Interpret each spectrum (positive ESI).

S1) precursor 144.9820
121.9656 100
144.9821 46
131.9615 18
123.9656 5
Likely inorganic or metal-containing ion. Confidence 0.80. Eluted at 631 s.

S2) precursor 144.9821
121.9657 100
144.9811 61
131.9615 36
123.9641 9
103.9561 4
Likely inorganic or metal-containing ion. Confidence 0.80. Eluted at 631 s.

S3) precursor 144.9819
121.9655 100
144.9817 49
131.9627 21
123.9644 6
Likely inorganic or metal-containing ion. Confidence 0.80. Eluted at 632 s.

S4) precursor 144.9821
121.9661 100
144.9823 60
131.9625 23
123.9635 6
Likely inorganic or metal-containing ion. Confidence 0.80. Eluted at 632 s.

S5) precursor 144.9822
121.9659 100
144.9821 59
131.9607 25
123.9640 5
Likely inorganic or metal-containing ion. Confidence 0.80. Eluted at 633 s.

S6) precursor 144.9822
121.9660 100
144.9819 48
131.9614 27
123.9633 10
Likely inorganic or metal-containing ion. Confidence 0.80. Eluted at 633 s.

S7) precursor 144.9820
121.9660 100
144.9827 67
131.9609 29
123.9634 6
Likely inorganic or metal-containing ion. Confidence 0.80. Eluted at 633 s.

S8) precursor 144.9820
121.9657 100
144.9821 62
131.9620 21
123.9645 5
Likely inorganic or metal-containing ion. Confidence 0.80. Eluted at 634 s.

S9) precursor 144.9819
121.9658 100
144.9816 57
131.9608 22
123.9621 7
Likely inorganic or metal-containing ion. Confidence 0.80. Eluted at 634 s.

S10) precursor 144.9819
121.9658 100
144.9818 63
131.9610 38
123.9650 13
Likely inorganic or metal-containing ion. Confidence 0.80. Eluted at 635 s.

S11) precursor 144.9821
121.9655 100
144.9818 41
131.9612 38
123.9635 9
Likely inorganic or metal-containing ion. Confidence 0.80. Eluted at 636 s.

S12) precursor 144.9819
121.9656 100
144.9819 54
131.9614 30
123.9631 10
Likely inorganic or metal-containing ion. Confidence 0.80. Eluted at 636 s.

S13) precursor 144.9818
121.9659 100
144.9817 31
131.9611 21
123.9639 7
Likely inorganic or metal-containing ion. Confidence 0.80. Eluted at 637 s.

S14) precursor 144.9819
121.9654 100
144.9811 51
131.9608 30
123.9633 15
Likely inorganic or metal-containing ion. Confidence 0.80. Eluted at 637 s.

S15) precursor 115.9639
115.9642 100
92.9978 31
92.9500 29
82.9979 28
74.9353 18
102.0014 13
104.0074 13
Likely inorganic or metal-containing ion. A better scan would help confirm this. Confidence 0.63. Eluted at 638 s.

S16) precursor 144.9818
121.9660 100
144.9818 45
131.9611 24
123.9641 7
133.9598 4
Likely inorganic or metal-containing ion. Confidence 0.80. Eluted at 638 s.

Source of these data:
Sample origin: Citrus medica
Mass spectrometer: maXis 4G
This injection: strain: Citron; material: leaf; extract: ethanol
Dataset: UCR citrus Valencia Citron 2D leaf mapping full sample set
